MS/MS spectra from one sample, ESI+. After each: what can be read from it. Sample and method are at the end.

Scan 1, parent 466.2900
  67.055	61 C5H7+
  70.065	91 C4H8N+
  81.070	111 C6H9+
  84.081	125 C5H10N+
  93.070	73 C7H9+
  95.086	82 C7H11+
  109.101	82 C8H13+
  110.071	317 C5H8N3+
  119.086	71 C9H11+
  121.101	61
  156.077	177 C6H10N3O2+
  420.286	221 C23H38N3O4+
  421.284	71
  466.291	999 C24H40N3O6+ precursor
ID: Ion formula probably C24H40N3O6+. (p = 0.64). RT 3.3 min.

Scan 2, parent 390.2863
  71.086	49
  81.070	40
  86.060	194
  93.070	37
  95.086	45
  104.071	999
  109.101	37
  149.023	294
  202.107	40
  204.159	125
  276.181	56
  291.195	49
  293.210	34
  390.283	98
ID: Tentative formulas, best first: C20H40NO6+ 0.80. Top candidate: [M+H]+ of C20H39NO6. If C20H40NO6+: assigned ions: 291.195 C18H27O3+, 276.181 C13H26NO5+, 204.159 C10H22NO3+, 149.023 C8H5O3+, 104.071 C4H10NO2+, 95.086 C7H11+, 86.060 C4H8NO+, 81.070 C6H9+, 71.086 C5H11+. RT 3.3 min.

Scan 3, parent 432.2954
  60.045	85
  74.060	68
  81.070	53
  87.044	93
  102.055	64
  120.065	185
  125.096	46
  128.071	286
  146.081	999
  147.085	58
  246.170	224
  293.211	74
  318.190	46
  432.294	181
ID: Tentative formulas, best first: C22H42NO7+ 0.85. Top candidate: [M+H]+ of C22H41NO7. If C22H42NO7+: main product ions: 318.190 C15H28NO6+, 246.170 C12H24NO4+, 146.081 C6H12NO3+, 128.071 C6H10NO2+, 125.096 C8H13O+, 120.065 C4H10NO3+, 102.055 C4H8NO2+, 87.044 C4H7O2+, 81.070 C6H9+, 74.060 C3H8NO+, 60.045 C2H6NO+. RT 3.3 min.

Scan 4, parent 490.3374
  60.081	211 C3H10N+
  67.055	85 C5H7+
  81.070	130 C6H9+
  85.029	598 C4H5O2+
  86.096	125 C5H12N+
  93.070	87 C7H9+
  95.085	139 C7H11+
  107.086	85 C8H11+
  109.101	133 C8H13+
  120.081	98 C8H10N+
  121.101	106
  275.200	120
  293.211	166
  490.338	999 C25H48NO8+ precursor
ID: Tentatively the lipid CAR 18:1;O4 (C25H47NO8, [M+H]+). (p = 0.86). RT 3.2 min.

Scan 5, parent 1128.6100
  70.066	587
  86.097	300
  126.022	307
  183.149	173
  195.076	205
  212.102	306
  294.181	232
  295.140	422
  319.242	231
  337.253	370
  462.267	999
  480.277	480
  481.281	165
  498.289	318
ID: Fragments with one fitting formula: 86.097 C5H12N+, 70.066 C4H8N+. Commonly read as 86.097 (leucine or isoleucine immonium), 70.066 (proline immonium), though other structures fit. RT 3.2 min.

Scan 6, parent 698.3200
  70.066	310 C4H8N+
  72.081	234 C4H10N+
  84.081	121 C5H10N+
  86.097	651 C5H12N+
  116.070	115 C5H10NO2+
  120.081	427 C8H10N+
  130.065	259 C9H8N+
  184.073	132
  283.144	225
  301.154	130
  303.169	137 C17H23N2O3+
  450.170	999 C21H28N3O6S+
  451.172	284
  698.315	269 C35H48N5O8S+ precursor
ID: Likely formula C35H47N5O8S ([M+H]+, ion C35H48N5O8S+). This scan alone may not settle the call. (p = 0.79). RT 3.2 min.

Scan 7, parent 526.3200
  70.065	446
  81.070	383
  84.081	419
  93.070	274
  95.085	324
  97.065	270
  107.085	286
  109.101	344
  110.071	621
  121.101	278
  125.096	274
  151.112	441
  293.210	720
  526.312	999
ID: Fragments with one fitting formula: 109.101 C8H13+, 107.085 C8H11+, 95.085 C7H11+, 93.070 C7H9+, 84.081 C5H10N+, 81.070 C6H9+, 70.065 C4H8N+. Commonly read as 84.081 (lysine or pipecolate immonium), 70.065 (proline immonium), though other structures fit. RT 3.4 min.

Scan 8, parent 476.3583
  60.081	243 C3H10N+
  67.055	122 C5H7+
  69.070	87 C5H9+
  70.065	83 C4H8N+
  81.070	245 C6H9+
  85.029	877 C4H5O2+
  86.097	79 C5H12N+
  93.070	101 C7H9+
  95.086	246 C7H11+
  109.101	154 C8H13+
  116.071	114 C5H10NO2+
  123.117	86 C9H15+
  279.231	110
  476.359	999 C25H50NO7+ precursor
ID: Tentatively the lipid CAR 18:0;O3 (C25H49NO7, [M+H]+). (p = 0.79). RT 3.2 min.

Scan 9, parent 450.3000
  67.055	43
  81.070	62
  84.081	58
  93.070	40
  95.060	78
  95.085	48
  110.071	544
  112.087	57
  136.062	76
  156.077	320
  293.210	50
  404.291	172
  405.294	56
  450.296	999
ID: Fragments with one fitting formula: 95.085 C7H11+, 95.060 C5H7N2+, 93.070 C7H9+, 84.081 C5H10N+, 81.070 C6H9+, 67.055 C5H7+. RT 3.3 min.

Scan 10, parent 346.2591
  60.045	999
  70.065	40
  99.081	44 C6H11O+
  109.101	38
  139.112	52 C9H15O+
  142.123	42
  155.107	45 C9H15O2+
  160.133	122 C8H18NO2+
  173.117	112 C9H17O3+
  196.133	32
  211.133	51
  232.154	62 C11H22NO4+
  293.210	43 C18H29O3+
  346.259	186 C18H36NO5+ precursor
ID: The ion is C18H36NO5+. This scan alone may not settle the call. (p = 0.90). RT 3.2 min.

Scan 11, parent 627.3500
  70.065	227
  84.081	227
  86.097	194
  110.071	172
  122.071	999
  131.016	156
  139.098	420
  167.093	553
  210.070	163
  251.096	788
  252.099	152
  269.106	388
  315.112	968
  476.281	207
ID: Fragments with one fitting formula: 86.097 C5H12N+, 84.081 C5H10N+, 70.065 C4H8N+. Commonly read as 84.081 (lysine or pipecolate immonium), 70.065 (proline immonium), though other structures fit. RT 3.3 min.

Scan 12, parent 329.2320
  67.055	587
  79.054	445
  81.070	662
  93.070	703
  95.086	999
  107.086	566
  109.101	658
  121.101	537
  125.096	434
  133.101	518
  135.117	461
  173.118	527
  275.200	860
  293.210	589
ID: Precursor loses 2 H2O to 293.210, 3 H2O to 275.200. Fragments with one fitting formula: 135.117 C10H15+, 109.101 C8H13+, 107.086 C8H11+, 95.086 C7H11+, 93.070 C7H9+, 81.070 C6H9+, 79.054 C6H7+, 67.055 C5H7+. RT 3.3 min.

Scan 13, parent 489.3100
  81.070	170 C6H9+
  84.081	341 C5H10N+
  86.097	999 C5H12N+
  93.070	188 C7H9+
  95.086	201 C7H11+
  107.086	188 C8H11+
  109.101	163 C8H13+
  116.071	441 C5H10NO2+
  120.081	501 C8H10N+
  130.086	191 C6H12NO2+
  229.155	315 C11H21N2O3+
  233.165	744 C14H21N2O+
  261.159	680 C15H21N2O2+
  307.227	344 C19H31O3+
ID: Likely formula C26H40N4O5 ([M+H]+, ion C26H41N4O5+). This scan alone may not settle the call. (p = 0.74). RT 3.3 min.

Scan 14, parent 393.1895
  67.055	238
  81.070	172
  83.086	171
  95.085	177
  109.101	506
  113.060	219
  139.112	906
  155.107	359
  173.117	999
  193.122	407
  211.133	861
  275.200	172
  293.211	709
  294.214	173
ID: Fragments with one fitting formula: 109.101 C8H13+, 95.085 C7H11+, 83.086 C6H11+, 81.070 C6H9+, 67.055 C5H7+. Tentative formulas, best first: C21H29O7+ 0.47. RT 3.4 min.

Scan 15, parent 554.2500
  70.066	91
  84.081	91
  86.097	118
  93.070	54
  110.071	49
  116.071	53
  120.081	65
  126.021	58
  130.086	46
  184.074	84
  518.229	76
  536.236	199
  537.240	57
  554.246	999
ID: Precursor loses 2 H2O to 518.229. Fragments with one fitting formula: 120.081 C8H10N+, 116.071 C5H10NO2+, 93.070 C7H9+, 86.097 C5H12N+, 84.081 C5H10N+, 70.066 C4H8N+. Commonly read as 120.081 (phenylalanine immonium), 84.081 (lysine or pipecolate immonium), 70.066 (proline immonium), though other structures fit. Tentative formulas, best first: C29H36N3O8+ 0.27; C27H35F3N3O6+ 0.11. RT 3.2 min.

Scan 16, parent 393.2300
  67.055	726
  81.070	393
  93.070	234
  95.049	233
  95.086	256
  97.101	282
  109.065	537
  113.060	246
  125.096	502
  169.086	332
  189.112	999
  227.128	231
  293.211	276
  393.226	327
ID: Fragments with one fitting formula: 97.101 C7H13+, 95.086 C7H11+, 93.070 C7H9+, 81.070 C6H9+, 67.055 C5H7+. RT 3.2 min.

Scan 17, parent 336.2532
  81.070	19 C6H9+
  85.029	157 C4H5O2+
  93.070	21 C7H9+
  95.085	21 C7H11+
  105.070	22 C8H9+
  107.086	19 C8H11+
  109.101	17 C8H13+
  119.085	18 C9H11+
  121.101	20
  147.117	47 C11H15+
  274.217	39 C18H28NO+
  277.142	21
  292.226	39 C18H30NO2+
  336.253	999 C20H34NO3+ precursor
ID: Ion formula probably C20H34NO3+. (p = 0.76). RT 3.4 min.

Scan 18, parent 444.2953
  60.081	160 C3H10N+
  71.086	157 C5H11+
  85.029	225 C4H5O2+
  95.086	127 C7H11+
  99.080	200 C6H11O+
  107.085	88 C8H11+
  109.065	100 C7H9O+
  121.101	85
  150.058	151
  155.107	87 C9H15O2+
  223.169	152 C14H23O2+
  253.107	209
  426.285	126 C23H40NO6+
  444.296	999 C23H42NO7+ precursor
ID: Likely formula C23H41NO7 ([M+H]+, ion C23H42NO7+). (p = 0.80). RT 3.3 min.

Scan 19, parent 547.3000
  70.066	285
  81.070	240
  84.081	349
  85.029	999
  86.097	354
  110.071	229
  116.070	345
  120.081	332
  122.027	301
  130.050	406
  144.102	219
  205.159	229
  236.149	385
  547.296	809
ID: Fragments with one fitting formula: 130.050 C5H8NO3+, 120.081 C8H10N+, 116.070 C5H10NO2+, 86.097 C5H12N+, 85.029 C4H5O2+, 84.081 C5H10N+, 81.070 C6H9+, 70.066 C4H8N+. Commonly read as 120.081 (phenylalanine immonium), 86.097 (leucine or isoleucine immonium), 84.081 (lysine or pipecolate immonium), though other structures fit. RT 3.2 min.

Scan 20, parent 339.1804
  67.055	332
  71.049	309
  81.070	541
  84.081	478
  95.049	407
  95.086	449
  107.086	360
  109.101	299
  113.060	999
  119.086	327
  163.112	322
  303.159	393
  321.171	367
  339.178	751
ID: Precursor loses H2O to 321.171, 2 H2O to 303.159. Fragments with one fitting formula: 119.086 C9H11+, 109.101 C8H13+, 107.086 C8H11+, 95.086 C7H11+, 84.081 C5H10N+, 81.070 C6H9+, 67.055 C5H7+. Commonly read as 84.081 (lysine or pipecolate immonium), though other structures fit. Tentative formulas, best first: C19H23N4O2+ 0.08. RT 3.3 min.

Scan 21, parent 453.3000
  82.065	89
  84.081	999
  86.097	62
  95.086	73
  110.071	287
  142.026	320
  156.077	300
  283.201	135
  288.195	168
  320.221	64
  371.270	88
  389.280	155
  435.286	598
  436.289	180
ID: Fragments with one fitting formula: 95.086 C7H11+, 86.097 C5H12N+, 84.081 C5H10N+, 82.065 C5H8N+. Commonly read as 84.081 (lysine or pipecolate immonium), though other structures fit. RT 3.2 min.

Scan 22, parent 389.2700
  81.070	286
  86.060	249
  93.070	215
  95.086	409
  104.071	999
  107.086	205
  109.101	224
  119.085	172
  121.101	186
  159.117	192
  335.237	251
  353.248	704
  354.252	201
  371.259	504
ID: Precursor loses H2O to 371.259, 2 H2O to 353.248, 3 H2O to 335.237. Fragments with one fitting formula: 159.117 C12H15+, 119.085 C9H11+, 109.101 C8H13+, 107.086 C8H11+, 104.071 C4H10NO2+, 95.086 C7H11+, 93.070 C7H9+, 86.060 C4H8NO+, 81.070 C6H9+. RT 3.4 min.

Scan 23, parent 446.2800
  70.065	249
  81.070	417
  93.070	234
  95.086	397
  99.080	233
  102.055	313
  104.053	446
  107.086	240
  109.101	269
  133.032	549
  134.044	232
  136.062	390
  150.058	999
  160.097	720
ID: Fragments with one fitting formula: 109.101 C8H13+, 107.086 C8H11+, 102.055 C4H8NO2+, 95.086 C7H11+, 93.070 C7H9+, 81.070 C6H9+, 70.065 C4H8N+. Commonly read as 70.065 (proline immonium), though other structures fit. RT 3.4 min.

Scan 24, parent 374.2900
  70.066	86 C4H8N+
  81.070	95 C6H9+
  88.076	999 C4H10NO+
  93.070	71 C7H9+
  95.086	118 C7H11+
  109.101	70 C8H13+
  137.060	83 C8H9O2+
  137.096	68 C9H13O+
  188.164	335 C10H22NO2+
  296.221	81 C17H30NO3+
  321.170	108
  338.232	98
  356.241	99
  374.291	165 C20H40NO5+ precursor
ID: Ion formula probably C20H40NO5+. This scan alone may not settle the call. (p = 0.75). RT 3.4 min.

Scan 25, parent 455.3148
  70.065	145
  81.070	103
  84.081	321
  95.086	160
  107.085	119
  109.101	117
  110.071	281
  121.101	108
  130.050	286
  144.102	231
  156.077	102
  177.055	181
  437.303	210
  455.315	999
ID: Precursor loses H2O to 437.303. Fragments with one fitting formula: 130.050 C5H8NO3+, 109.101 C8H13+, 107.085 C8H11+, 95.086 C7H11+, 84.081 C5H10N+, 81.070 C6H9+, 70.065 C4H8N+. Commonly read as 84.081 (lysine or pipecolate immonium), 70.065 (proline immonium), though other structures fit. RT 3.4 min.

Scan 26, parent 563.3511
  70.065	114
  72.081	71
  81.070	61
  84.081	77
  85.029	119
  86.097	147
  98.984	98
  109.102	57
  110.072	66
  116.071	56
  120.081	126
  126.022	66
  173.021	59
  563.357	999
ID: Tentative formulas, best first: C31H51N2O5S+ 0.67. If C31H51N2O5S+: fragment formulas: 173.021 C2H9N2O5S+, 126.022 C2H8NO3S+, 120.081 C8H10N+, 116.071 C5H10NO2+, 109.102 C8H13+, 86.097 C5H12N+, 85.029 C4H5O2+, 84.081 C5H10N+, 81.070 C6H9+, 72.081 C4H10N+, 70.065 C4H8N+. RT 3.3 min.

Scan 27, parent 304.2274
  67.055	23 C5H7+
  81.034	17 C5H5O+
  81.070	42 C6H9+
  84.081	17 C5H10N+
  95.086	28 C7H11+
  109.028	17 C6H5O2+
  109.101	21 C8H13+
  121.101	21
  124.076	26 C7H10NO+
  137.060	16 C8H9O2+
  158.117	38 C8H16NO2+
  180.102	140 C10H14NO2+
  287.164	19
  304.226	999 C19H30NO2+ precursor
ID: Ion formula probably C19H30NO2+. (p = 0.79). RT 3.3 min.

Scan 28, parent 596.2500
  126.022	390 C2H8NO3S+
  209.133	151 C16H17+
  227.143	117 C16H19O+
  319.242	177 C24H31+
  337.252	368 C24H33O+
  343.165	102
  344.171	431
  345.177	999 C13H29O10+
  346.180	619
  347.182	99
  462.267	565 C22H40NO9+
  463.271	178
  470.262	335
  471.265	158
ID: Ion formula probably C26H46NO10S2+. (p = 0.52). RT 3.3 min.
Candidates for C26H45NO10S2 [M+H]+, with the chance of each: 3-Sulfocholyltaurine, CC(CCC(=O)NCCS(=O)(=O)O)C1CCC2C3C(O)CC4CC(OS(=O)(=O)O)CCC4(C)C3CC(O)C12C, p=0.35; something else, p=0.65

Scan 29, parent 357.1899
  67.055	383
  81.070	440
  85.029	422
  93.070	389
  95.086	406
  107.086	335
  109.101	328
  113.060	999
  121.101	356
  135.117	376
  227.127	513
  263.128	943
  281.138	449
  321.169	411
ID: Precursor loses 2 H2O to 321.169. Fragments with one fitting formula: 135.117 C10H15+, 109.101 C8H13+, 107.086 C8H11+, 95.086 C7H11+, 93.070 C7H9+, 85.029 C4H5O2+, 81.070 C6H9+, 67.055 C5H7+. RT 3.4 min.

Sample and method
Sample origin: Mus musculus
MS platform: Q Exactive
Study design: Fecal metabolomics of mice subjected to sleep disruption compared with undisturbed controls. Mice on regular chow or high-fat diet were sampled before sleep disruption and 2 and 4 days after it began.
Preparation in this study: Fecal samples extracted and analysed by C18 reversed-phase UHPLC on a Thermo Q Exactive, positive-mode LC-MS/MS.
Time: before sleep disruption
Treatment: control (no sleep disruption)
Method: C18 RP UHPLC, Q Exactive, positive mode
Medium: regular chow diet
Material: feces
Latitude and longitude as deposited: 42.06 N, 87.67 W
Strain: C57BL/6N
Title: ONR MouseStudy
Keywords: Sleep Disruption
